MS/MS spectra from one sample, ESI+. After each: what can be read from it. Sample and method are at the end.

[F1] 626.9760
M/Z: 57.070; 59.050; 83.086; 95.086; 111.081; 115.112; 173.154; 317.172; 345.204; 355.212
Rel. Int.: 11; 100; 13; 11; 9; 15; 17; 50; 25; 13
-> Small ions: 95.086 C7H11+, 83.086 C6H11+, 59.050 C3H7O+, 57.070 C4H9+. Observed at 399 s.

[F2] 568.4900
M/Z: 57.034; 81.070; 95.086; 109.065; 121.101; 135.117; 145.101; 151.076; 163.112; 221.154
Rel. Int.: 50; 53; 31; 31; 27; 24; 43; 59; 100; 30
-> Small ions: 145.101 C11H13+, 135.117 C10H15+, 109.065 C7H9O+, 95.086 C7H11+, 81.070 C6H9+, 57.034 C3H5O+. Ranked ion formulas (unconfirmed): C34H66NO5+ 0.41. Observed at 402 s.

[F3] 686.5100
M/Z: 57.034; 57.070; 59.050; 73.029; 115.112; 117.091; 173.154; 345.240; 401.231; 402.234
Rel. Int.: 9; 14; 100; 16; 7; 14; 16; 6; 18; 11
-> Small ions: 73.029 C3H5O2+, 59.050 C3H7O+, 57.070 C4H9+, 57.034 C3H5O+. Observed at 424 s.

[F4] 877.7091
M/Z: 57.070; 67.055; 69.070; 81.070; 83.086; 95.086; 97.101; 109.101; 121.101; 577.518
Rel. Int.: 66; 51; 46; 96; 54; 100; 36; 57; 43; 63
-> Small ions: 109.101 C8H13+, 97.101 C7H13+, 95.086 C7H11+, 83.086 C6H11+, 81.070 C6H9+, 69.070 C5H9+, 67.055 C5H7+, 57.070 C4H9+. Observed at 457 s.

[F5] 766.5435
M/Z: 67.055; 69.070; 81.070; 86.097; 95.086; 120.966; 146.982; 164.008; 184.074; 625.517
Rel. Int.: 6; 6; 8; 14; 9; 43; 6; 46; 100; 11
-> Small ions: 95.086 C7H11+, 86.097 C5H12N+, 81.070 C6H9+, 69.070 C5H9+, 67.055 C5H7+. Observed at 461 s.

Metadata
Sample origin: Homo sapiens
Mass spectrometer: Q Exactive
Material: nasal cavity
Clinical group: healthy
Extract: ethanol-water (9:1)
Method: C18 positive ESI, Q Exactive
Project: Amerindians UrbanizationGradient
Tags: feces, urine, skin, urban
Accession: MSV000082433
